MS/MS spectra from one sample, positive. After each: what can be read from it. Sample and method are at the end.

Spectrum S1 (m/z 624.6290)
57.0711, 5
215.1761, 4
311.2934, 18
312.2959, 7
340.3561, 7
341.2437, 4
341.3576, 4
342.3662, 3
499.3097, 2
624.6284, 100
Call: Composition C40H82NO3+; not identified further. A better scan would help confirm this. It comes off at 10.9 min.

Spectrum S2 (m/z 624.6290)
57.0709, 9
71.0857, 13 C5H11+
95.0854, 9 C7H11+
120.0657, 9 C4H10NO3+
311.2935, 100 C20H39O2+
312.2976, 28
340.3569, 90 C22H46NO+
341.3594, 53
358.3670, 11 C22H48NO2+
624.6273, 20 C40H82NO3+ (precursor)
Call: [M+H]+ of C40H81NO3; a weak lead is 2-[2-hydroxyethyl(octadecyl)amino]ethyl octadecanoate, CCCCCCCCCCCCCCCCCCN(CCO)CCOC(=O)CCCCCCCCCCCCCCCCC or something close to it. Class: Fatty Acyls. It comes off at 10.8 min.
Ranked candidates for C40H81NO3 [M+H]+: 2-[2-hydroxyethyl(octadecyl)amino]ethyl octadecanoate, CCCCCCCCCCCCCCCCCCN(CCO)CCOC(=O)CCCCCCCCCCCCCCCCC 0.69 | not listed 0.31

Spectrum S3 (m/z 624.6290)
57.0698, 8 C4H9+
70.0649, 10 C4H8N+
85.1005, 10 C6H13+
102.0911, 10 C5H12NO+
311.2944, 72 C20H39O2+
312.2979, 18
340.3571, 100 C22H46NO+
341.3613, 27
358.3651, 9
624.6305, 12 C40H82NO3+ (precursor)
Call: [M+H]+ of C40H81NO3; a weak lead is 2-[2-hydroxyethyl(octadecyl)amino]ethyl octadecanoate, CCCCCCCCCCCCCCCCCCN(CCO)CCOC(=O)CCCCCCCCCCCCCCCCC or something close to it. It comes off at 11.0 min.
Ranked candidates for C40H81NO3 [M+H]+: 2-[2-hydroxyethyl(octadecyl)amino]ethyl octadecanoate, CCCCCCCCCCCCCCCCCCN(CCO)CCOC(=O)CCCCCCCCCCCCCCCCC 0.69 | not listed 0.31

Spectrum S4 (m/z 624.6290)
71.0697, 4
189.1648, 1
201.0906, 3
311.2934, 14 C20H39O2+
312.2996, 2
313.3030, 2
340.3570, 12 C22H46NO+
382.3263, 5
523.4516, 2
624.6293, 100 C40H82NO3+ (precursor)
Call: Ion formula probably C40H82NO3+. Class: Fatty Acyls. It comes off at 10.8 min.
Ranked candidates for C40H81NO3 [M+H]+: 2-[2-hydroxyethyl(octadecyl)amino]ethyl octadecanoate, CCCCCCCCCCCCCCCCCCN(CCO)CCOC(=O)CCCCCCCCCCCCCCCCC 0.17 | not listed 0.83

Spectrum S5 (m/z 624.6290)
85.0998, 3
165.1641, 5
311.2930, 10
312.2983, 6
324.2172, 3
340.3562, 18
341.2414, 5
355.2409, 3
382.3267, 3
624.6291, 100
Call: Composition C40H82NO3+; not identified further. It comes off at 11.0 min.

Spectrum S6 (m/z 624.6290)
57.0705, 6 C4H9+
71.0864, 2 C5H11+
74.0982, 2
85.1014, 3 C6H13+
101.0712, 2
311.2930, 12 C20H39O2+
326.2115, 2
340.3561, 13 C22H46NO+
341.2490, 3
624.6282, 100 C40H82NO3+ (precursor)
Call: Ion formula probably C40H82NO3+. It comes off at 11.0 min.
Ranked candidates: 2-[2-hydroxyethyl(octadecyl)amino]ethyl octadecanoate, CCCCCCCCCCCCCCCCCCN(CCO)CCOC(=O)CCCCCCCCCCCCCCCCC as [M+H]+ 0.17 | 2-(1-hydroxyicosan-3-ylamino)ethyl octadecanoate, CCCCCCCCCCCCCCCCCC(=O)OCCNC(CCO)CCCCCCCCCCCCCCCCC as [M+H]+ 0.06 | Arachidic anhydride, CCCCCCCCCCCCCCCCCCCC(=O)OC(=O)CCCCCCCCCCCCCCCCCCC as [M+NH4]+ 0.06 | 2-[2-(2-hydroxyethyl)octadecylamino]ethyl octadecanoate, CCCCCCCCCCCCCCCCCC(=O)OCCNCC(CCO)CCCCCCCCCCCCCCCC as [M+H]+ 0.04 | not listed 0.67

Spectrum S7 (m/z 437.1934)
67.0554, 20
85.1006, 100 C6H13+
89.0591, 20
90.0619, 46
133.0990, 22
160.0946, 76
184.0311, 79
258.8559, 21
437.1904, 30 C24H30NaO6+ (precursor)
Call: Ion formula probably C24H30NaO6+. A better scan would help confirm this. It comes off at 10.9 min.

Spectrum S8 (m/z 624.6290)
57.0698, 15 C4H9+
88.0752, 23 C4H10NO+
102.0912, 22 C5H12NO+
296.3305, 7 C20H42N+
311.2946, 68 C20H39O2+
312.2975, 18
340.3571, 100 C22H46NO+
341.3610, 32
358.3665, 8 C22H48NO2+
624.6259, 14 C40H82NO3+ (precursor)
Call: [M+H]+ of C40H81NO3; a weak lead is 2-[2-hydroxyethyl(octadecyl)amino]ethyl octadecanoate, CCCCCCCCCCCCCCCCCCN(CCO)CCOC(=O)CCCCCCCCCCCCCCCCC or something close to it. Class: Fatty Acyls. It comes off at 10.9 min.
Ranked candidates for C40H81NO3 [M+H]+: 2-[2-hydroxyethyl(octadecyl)amino]ethyl octadecanoate, CCCCCCCCCCCCCCCCCCN(CCO)CCOC(=O)CCCCCCCCCCCCCCCCC 0.70 | not listed 0.30

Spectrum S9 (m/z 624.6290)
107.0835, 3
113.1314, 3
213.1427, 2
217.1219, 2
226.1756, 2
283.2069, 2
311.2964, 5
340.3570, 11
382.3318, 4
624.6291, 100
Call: Composition C40H82NO3+; not identified further. It comes off at 10.7 min.

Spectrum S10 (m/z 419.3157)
57.0707, 100 C4H9+
65.0386, 66 C5H5+
67.0522, 6
93.0338, 24 C6H5O+
121.0262, 29
141.0688, 13 C11H9+
149.0236, 58 C8H5O3+
150.0243, 15
151.0252, 26
185.0377, 27
Call: Ion C26H43O4+, likely [M+H]+ of C26H42O4; structure open. A better scan would help confirm this. It comes off at 10.9 min.
Ranked candidates for C26H42O4 [M+H]+: Diisononyl phthalate, CC(C)CCCCCCOC(=O)c1ccccc1C(=O)OCCCCCCC(C)C 0.30 | Bis(3,5,5-trimethylhexyl) phthalate, CC(CCOC(=O)c1ccccc1C(=O)OCCC(C)CC(C)(C)C)CC(C)(C)C 0.06 | Octyl decyl phthalate, CCCCCCCCCCOC(=O)c1ccccc1C(=O)OCCCCCCCC 0.05 | Dinonyl phthalate, CCCCCCCCCOC(=O)c1ccccc1C(=O)OCCCCCCCCC 0.03 | CC(C)CCCCCCCOC(=O)c1ccccc1C(=O)OCCCCCC(C)C 0.03 | not listed 0.53

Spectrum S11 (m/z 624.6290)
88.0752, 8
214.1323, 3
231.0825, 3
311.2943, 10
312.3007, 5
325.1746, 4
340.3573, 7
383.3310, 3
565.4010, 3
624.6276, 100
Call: Composition C40H82NO3+; not identified further. It comes off at 10.8 min.

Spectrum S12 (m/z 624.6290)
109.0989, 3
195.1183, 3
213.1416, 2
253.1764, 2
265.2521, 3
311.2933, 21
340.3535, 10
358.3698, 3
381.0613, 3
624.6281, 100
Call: Ion formula probably C40H82NO3+. It comes off at 10.7 min.

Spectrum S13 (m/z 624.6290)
57.0697, 13 C4H9+
71.0838, 5
88.0754, 27 C4H10NO+
139.1484, 6 C10H19+
311.2935, 100 C20H39O2+
312.2973, 13
340.3577, 63 C22H46NO+
341.3596, 34
358.3684, 9 C22H48NO2+
624.6257, 7 C40H82NO3+ (precursor)
Call: [M+H]+ of C40H81NO3; a weak lead is 2-[2-hydroxyethyl(octadecyl)amino]ethyl octadecanoate, CCCCCCCCCCCCCCCCCCN(CCO)CCOC(=O)CCCCCCCCCCCCCCCCC or something close to it. Class: Fatty Acyls. It comes off at 10.8 min.
Ranked candidates for C40H81NO3 [M+H]+: 2-[2-hydroxyethyl(octadecyl)amino]ethyl octadecanoate, CCCCCCCCCCCCCCCCCCN(CCO)CCOC(=O)CCCCCCCCCCCCCCCCC 0.69 | not listed 0.31

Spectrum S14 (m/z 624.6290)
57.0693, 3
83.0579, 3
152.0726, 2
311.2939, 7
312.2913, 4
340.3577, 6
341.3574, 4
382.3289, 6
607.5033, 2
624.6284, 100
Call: Ion formula probably C40H82NO3+. It comes off at 10.8 min.

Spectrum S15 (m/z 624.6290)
57.0697, 18 C4H9+
88.0751, 20 C4H10NO+
102.0911, 23 C5H12NO+
311.2939, 67 C20H39O2+
312.2958, 23
313.2971, 10
340.3570, 100 C22H46NO+
341.3604, 34
358.3654, 8
624.6288, 19 C40H82NO3+ (precursor)
Call: [M+H]+ of C40H81NO3; a weak lead is 2-[2-hydroxyethyl(octadecyl)amino]ethyl octadecanoate, CCCCCCCCCCCCCCCCCCN(CCO)CCOC(=O)CCCCCCCCCCCCCCCCC or something close to it. Class: Fatty Acyls. It comes off at 10.7 min.
Ranked candidates for C40H81NO3 [M+H]+: 2-[2-hydroxyethyl(octadecyl)amino]ethyl octadecanoate, CCCCCCCCCCCCCCCCCCN(CCO)CCOC(=O)CCCCCCCCCCCCCCCCC 0.69 | not listed 0.31

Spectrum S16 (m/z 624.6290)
70.0653, 14 C4H8N+
88.0749, 19 C4H10NO+
102.0915, 24 C5H12NO+
311.2943, 94 C20H39O2+
312.2974, 21
313.2987, 15
340.3577, 100 C22H46NO+
341.3594, 53
342.3657, 15
624.6259, 20 C40H82NO3+ (precursor)
Call: [M+H]+ of C40H81NO3; a weak lead is 2-[2-hydroxyethyl(octadecyl)amino]ethyl octadecanoate, CCCCCCCCCCCCCCCCCCN(CCO)CCOC(=O)CCCCCCCCCCCCCCCCC or something close to it. It comes off at 11.0 min.
Ranked candidates for C40H81NO3 [M+H]+: 2-[2-hydroxyethyl(octadecyl)amino]ethyl octadecanoate, CCCCCCCCCCCCCCCCCCN(CCO)CCOC(=O)CCCCCCCCCCCCCCCCC 0.70 | not listed 0.30

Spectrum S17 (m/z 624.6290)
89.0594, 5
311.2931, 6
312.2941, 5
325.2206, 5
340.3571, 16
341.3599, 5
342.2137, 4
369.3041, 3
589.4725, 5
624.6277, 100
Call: Ion formula probably C40H82NO3+. It comes off at 11.0 min.

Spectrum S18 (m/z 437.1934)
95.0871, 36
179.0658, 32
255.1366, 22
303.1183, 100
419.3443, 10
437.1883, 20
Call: Ion formula probably C24H30NaO6+. A better scan would help confirm this. It comes off at 10.9 min.

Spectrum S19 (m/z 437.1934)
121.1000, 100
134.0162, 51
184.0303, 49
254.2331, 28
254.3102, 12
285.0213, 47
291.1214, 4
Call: Ion formula probably C24H30NaO6+. A better scan would help confirm this. It comes off at 10.7 min.

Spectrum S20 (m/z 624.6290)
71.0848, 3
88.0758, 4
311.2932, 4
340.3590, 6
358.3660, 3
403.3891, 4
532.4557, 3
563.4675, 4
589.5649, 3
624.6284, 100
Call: Ion formula probably C40H82NO3+. It comes off at 10.9 min.

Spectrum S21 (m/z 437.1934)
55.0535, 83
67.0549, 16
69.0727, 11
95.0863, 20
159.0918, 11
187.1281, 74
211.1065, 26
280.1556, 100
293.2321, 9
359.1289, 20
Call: Ion formula probably C24H30NaO6+. A better scan would help confirm this. Much of the strong signal is not assigned to this ion. It comes off at 10.8 min.

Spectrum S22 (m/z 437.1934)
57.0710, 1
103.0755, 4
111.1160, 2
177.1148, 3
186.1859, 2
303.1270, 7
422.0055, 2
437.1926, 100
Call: Ion formula probably C24H30NaO6+. A better scan would help confirm this. It comes off at 10.9 min.

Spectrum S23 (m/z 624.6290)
81.0683, 5
89.0605, 2
109.1017, 5 C8H13+
311.2923, 9
313.2982, 1
340.3575, 19 C22H46NO+
341.2386, 6
341.3639, 7
349.2603, 1
624.6287, 100 C40H82NO3+ (precursor)
Call: Ion C40H82NO3+, likely [M+H]+ of C40H81NO3; structure open. It comes off at 10.8 min.
Ranked candidates for C40H81NO3 [M+H]+: 2-[2-hydroxyethyl(octadecyl)amino]ethyl octadecanoate, CCCCCCCCCCCCCCCCCCN(CCO)CCOC(=O)CCCCCCCCCCCCCCCCC 0.05 | N-(16,18-dihydroxyoctadecyl)docosanamide, CCCCCCCCCCCCCCCCCCCCCC(=O)NCCCCCCCCCCCCCCCC(O)CCO 0.03 | not listed 0.92

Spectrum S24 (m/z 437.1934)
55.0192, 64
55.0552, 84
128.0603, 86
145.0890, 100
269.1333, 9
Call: Ion formula probably C24H30NaO6+. A better scan would help confirm this. It comes off at 10.9 min.

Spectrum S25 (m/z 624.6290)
57.0705, 13 C4H9+
83.0860, 8 C6H11+
88.0754, 10 C4H10NO+
102.0908, 15 C5H12NO+
311.2939, 86 C20H39O2+
312.2963, 16
340.3571, 100 C22H46NO+
341.3595, 33
358.3662, 15
624.6306, 15 C40H82NO3+ (precursor)
Call: [M+H]+ of C40H81NO3; a weak lead is 2-[2-hydroxyethyl(octadecyl)amino]ethyl octadecanoate, CCCCCCCCCCCCCCCCCCN(CCO)CCOC(=O)CCCCCCCCCCCCCCCCC or something close to it. It comes off at 11.0 min.
Ranked candidates for C40H81NO3 [M+H]+: 2-[2-hydroxyethyl(octadecyl)amino]ethyl octadecanoate, CCCCCCCCCCCCCCCCCCN(CCO)CCOC(=O)CCCCCCCCCCCCCCCCC 0.69 | not listed 0.31

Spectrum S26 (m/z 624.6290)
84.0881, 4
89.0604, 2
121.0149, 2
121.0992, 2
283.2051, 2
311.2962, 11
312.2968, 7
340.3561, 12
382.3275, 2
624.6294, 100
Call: Composition C40H82NO3+; not identified further. A better scan would help confirm this. It comes off at 10.7 min.

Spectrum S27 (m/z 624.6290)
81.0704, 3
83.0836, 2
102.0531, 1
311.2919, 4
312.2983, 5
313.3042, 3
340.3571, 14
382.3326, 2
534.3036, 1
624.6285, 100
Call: Composition C40H82NO3+; not identified further. It comes off at 11.0 min.

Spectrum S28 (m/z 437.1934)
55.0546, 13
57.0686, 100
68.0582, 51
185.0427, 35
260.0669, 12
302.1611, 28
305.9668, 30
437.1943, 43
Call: Ion formula probably C24H30NaO6+. A better scan would help confirm this. It comes off at 11.0 min.

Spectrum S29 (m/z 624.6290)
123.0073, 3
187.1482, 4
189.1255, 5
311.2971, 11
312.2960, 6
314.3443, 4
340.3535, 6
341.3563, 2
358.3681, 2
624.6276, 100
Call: Ion formula probably C40H82NO3+. It comes off at 11.1 min.

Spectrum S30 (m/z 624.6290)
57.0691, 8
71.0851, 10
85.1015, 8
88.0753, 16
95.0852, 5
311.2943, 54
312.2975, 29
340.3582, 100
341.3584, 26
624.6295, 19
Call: Composition C40H82NO3+; not identified further. It comes off at 10.8 min.

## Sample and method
Organism: Tunicata
Instrument: 6545 Q-TOF LC/MS
Preparation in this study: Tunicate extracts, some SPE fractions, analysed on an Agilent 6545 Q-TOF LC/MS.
Method: Agilent 6545 Q-TOF LC/MS
Material: tunicate
Title: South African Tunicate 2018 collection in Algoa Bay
